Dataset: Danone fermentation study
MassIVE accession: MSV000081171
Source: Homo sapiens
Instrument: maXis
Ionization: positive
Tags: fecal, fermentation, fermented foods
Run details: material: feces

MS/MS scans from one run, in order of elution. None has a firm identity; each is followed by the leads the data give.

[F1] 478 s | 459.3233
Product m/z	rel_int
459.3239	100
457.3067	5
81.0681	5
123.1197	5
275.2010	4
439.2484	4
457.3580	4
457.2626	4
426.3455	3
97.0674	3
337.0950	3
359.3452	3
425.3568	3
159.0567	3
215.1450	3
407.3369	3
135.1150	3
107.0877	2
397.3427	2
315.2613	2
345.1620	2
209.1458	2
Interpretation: Ion formula probably C30H44NaO2+. Another ion of the same compound would help confirm this.

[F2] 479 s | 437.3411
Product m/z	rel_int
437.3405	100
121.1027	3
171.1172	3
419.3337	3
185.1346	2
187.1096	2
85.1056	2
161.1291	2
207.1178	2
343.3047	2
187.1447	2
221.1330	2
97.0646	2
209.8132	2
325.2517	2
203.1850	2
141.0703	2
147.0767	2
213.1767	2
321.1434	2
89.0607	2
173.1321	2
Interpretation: Ion formula probably C30H45O2+.

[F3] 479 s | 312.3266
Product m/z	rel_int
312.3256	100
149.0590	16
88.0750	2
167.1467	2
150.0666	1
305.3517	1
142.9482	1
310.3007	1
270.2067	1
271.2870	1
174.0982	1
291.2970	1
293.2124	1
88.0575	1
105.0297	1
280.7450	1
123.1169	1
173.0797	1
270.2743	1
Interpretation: Composition C20H42NO+; not identified further. This scan alone may not settle the call.

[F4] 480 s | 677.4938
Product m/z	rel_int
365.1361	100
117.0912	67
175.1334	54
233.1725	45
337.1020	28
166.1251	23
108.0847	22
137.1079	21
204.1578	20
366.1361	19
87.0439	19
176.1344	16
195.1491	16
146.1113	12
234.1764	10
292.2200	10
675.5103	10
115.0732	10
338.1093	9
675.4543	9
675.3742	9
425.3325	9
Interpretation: Ion formula probably C40H69O8+. This scan alone may not settle the call.

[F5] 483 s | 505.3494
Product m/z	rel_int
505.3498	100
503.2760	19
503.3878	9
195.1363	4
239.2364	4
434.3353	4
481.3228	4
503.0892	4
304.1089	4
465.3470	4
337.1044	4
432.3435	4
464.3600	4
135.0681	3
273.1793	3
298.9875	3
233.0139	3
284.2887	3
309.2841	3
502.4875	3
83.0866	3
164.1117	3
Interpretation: Ion formula probably C28H50NaO6+. This scan alone may not settle the call.

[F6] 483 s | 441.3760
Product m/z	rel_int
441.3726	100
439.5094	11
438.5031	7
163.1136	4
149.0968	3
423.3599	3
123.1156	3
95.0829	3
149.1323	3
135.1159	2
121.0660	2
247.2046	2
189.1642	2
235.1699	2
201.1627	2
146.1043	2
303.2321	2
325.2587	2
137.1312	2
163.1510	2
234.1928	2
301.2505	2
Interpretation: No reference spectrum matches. No confident formula. Low-mass fragments fit 149.1323 C11H17+, 149.0968 C10H13O+, 135.1159 C10H15+.

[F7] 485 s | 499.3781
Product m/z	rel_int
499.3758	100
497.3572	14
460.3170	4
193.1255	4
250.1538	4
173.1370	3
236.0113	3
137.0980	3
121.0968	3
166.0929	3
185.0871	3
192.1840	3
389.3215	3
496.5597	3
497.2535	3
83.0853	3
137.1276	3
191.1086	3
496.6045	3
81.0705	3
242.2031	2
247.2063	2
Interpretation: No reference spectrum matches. No confident formula. Low-mass fragments fit 121.0968 C4H13N2O2+, 83.0853 C6H11+, 81.0705 C6H9+.

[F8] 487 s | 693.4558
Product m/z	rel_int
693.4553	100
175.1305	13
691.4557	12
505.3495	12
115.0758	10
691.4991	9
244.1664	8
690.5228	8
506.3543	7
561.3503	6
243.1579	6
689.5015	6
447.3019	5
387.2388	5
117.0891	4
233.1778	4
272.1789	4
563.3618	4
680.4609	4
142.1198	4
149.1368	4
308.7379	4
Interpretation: Composition C37H66NaO10+; not identified further. This scan alone may not settle the call.

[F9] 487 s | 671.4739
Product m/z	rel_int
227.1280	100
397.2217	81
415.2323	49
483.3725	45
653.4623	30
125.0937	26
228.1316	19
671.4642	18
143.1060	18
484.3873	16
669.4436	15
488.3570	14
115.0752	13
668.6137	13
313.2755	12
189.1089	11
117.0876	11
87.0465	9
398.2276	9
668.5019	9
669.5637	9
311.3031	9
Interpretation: Ion formula probably C37H67O10+.
Fragment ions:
m/z 115.0752 C6H11O2+
m/z 143.1060 C8H15O2+
m/z 227.1280 C12H19O4+
m/z 397.2217 C21H33O7+
m/z 415.2323 C21H35O8+
m/z 653.4623 C37H65O9+ (H2O lost)
m/z 671.4642 C37H67O10+ precursor

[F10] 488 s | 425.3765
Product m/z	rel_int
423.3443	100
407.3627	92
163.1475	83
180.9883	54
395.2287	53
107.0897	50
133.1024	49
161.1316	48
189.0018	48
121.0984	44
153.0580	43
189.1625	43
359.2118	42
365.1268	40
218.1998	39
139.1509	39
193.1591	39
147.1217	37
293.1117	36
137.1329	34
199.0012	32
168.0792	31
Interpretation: Ion formula probably C30H49O+. Some main peaks are unassigned, so the spectrum may be mixed.

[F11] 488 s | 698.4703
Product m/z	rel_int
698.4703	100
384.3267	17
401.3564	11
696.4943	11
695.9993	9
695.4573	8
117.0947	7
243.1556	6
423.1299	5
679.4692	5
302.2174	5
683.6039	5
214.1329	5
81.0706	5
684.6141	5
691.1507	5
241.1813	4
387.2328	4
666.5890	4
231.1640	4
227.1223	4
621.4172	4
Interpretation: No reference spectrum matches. No confident formula. Low-mass fragments fit 81.0706 C6H9+.

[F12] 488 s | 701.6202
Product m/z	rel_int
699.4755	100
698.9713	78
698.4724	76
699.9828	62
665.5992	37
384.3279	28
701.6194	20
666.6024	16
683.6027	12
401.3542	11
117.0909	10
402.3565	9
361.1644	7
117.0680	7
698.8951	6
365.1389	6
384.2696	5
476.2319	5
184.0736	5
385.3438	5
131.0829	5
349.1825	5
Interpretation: Ion formula probably C44H81N2O4+. Some main peaks are unassigned, so the spectrum may be mixed.

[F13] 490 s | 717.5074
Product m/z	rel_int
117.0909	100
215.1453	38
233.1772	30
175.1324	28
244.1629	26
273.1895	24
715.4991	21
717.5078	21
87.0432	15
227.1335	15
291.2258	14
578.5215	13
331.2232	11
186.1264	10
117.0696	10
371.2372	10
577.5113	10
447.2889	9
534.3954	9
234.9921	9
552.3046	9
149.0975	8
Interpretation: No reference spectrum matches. Ranked ion formulas (unconfirmed): C38H73N2O8S+, score 0.09. Low-mass fragments fit 117.0696 C9H9+, 87.0432 C4H7O2+.

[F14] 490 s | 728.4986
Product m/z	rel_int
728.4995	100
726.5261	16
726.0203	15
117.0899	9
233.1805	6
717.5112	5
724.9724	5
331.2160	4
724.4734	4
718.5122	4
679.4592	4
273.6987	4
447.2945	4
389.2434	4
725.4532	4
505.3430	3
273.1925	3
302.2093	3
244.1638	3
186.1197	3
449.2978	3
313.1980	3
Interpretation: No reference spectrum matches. No confident formula.

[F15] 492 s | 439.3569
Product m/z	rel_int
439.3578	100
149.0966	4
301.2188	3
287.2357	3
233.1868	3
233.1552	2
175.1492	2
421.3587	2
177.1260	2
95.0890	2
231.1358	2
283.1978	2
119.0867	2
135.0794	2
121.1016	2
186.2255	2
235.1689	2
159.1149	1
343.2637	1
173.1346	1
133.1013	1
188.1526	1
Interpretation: Composition C30H47O2+; not identified further.

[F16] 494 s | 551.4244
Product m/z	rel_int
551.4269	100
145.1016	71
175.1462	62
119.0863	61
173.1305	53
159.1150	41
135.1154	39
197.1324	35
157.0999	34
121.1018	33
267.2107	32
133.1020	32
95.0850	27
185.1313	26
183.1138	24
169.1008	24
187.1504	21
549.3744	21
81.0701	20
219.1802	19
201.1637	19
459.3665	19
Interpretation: Composition C40H55O+; not identified further.

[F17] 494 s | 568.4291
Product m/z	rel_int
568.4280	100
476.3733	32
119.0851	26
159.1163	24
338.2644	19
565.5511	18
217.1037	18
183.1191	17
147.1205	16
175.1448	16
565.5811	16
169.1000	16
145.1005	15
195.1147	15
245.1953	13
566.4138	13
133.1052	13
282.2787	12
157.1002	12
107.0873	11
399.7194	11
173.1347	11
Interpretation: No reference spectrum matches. No confident formula. Low-mass fragments fit 159.1163 C12H15+, 157.1002 C12H13+, 145.1005 C11H13+, 119.0851 C9H11+.

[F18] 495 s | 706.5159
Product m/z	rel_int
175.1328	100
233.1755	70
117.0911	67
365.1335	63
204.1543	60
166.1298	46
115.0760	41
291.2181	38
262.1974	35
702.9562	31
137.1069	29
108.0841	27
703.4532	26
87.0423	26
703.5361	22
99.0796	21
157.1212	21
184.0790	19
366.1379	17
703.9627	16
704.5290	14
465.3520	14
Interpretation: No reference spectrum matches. No confident formula. Low-mass fragments fit 137.1069 C8H13N2+, 117.0911 C6H13O2+, 115.0760 C6H11O2+.

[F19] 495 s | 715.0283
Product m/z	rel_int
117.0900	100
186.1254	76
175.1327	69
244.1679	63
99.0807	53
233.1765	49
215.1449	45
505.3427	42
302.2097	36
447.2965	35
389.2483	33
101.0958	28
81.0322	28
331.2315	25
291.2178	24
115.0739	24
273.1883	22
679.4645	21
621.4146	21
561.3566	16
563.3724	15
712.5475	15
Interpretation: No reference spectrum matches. No confident formula. Low-mass fragments fit 99.0807 C6H11O+.

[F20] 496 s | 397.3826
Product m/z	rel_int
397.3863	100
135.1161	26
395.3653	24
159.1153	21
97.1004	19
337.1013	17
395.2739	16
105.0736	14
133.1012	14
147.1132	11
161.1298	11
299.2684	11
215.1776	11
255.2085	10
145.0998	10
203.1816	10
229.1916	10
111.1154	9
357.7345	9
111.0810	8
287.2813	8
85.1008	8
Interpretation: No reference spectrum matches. No confident formula. Low-mass fragments fit 135.1161 C10H15+, 133.1012 C10H13+, 111.0810 C7H11O+, 97.1004 C7H13+, 85.1008 C6H13+.

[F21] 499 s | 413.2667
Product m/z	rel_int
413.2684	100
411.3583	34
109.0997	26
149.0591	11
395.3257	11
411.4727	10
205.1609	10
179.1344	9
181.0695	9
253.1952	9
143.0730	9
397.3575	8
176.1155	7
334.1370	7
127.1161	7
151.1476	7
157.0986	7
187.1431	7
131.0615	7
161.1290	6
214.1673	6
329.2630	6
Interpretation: Ion formula probably C24H38NaO4+. This scan alone may not settle the call.

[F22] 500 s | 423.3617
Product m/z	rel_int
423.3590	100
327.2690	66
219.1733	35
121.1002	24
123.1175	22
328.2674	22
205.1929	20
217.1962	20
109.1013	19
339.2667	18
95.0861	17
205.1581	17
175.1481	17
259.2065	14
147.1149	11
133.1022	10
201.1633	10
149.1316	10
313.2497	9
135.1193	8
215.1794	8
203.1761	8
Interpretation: C30H47O+; most likely C30H46O as [M+H]+. No structure assigned. Estimated probability 0.83.
Fragment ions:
m/z 95.0861 C7H11+
m/z 109.1013 C8H13+
m/z 121.1002 C9H13+
m/z 123.1175 C9H15+
m/z 149.1316 C11H17+
m/z 175.1481 C13H19+
m/z 201.1633 C15H21+
m/z 205.1581 C14H21O+
m/z 215.1794 C16H23+
m/z 219.1733 C15H23O+
m/z 259.2065 C18H27O+
m/z 327.2690 C23H35O+ (C7H12 lost)
m/z 339.2667 C24H35O+ (C6H12 lost)
m/z 423.3590 C30H47O+ precursor
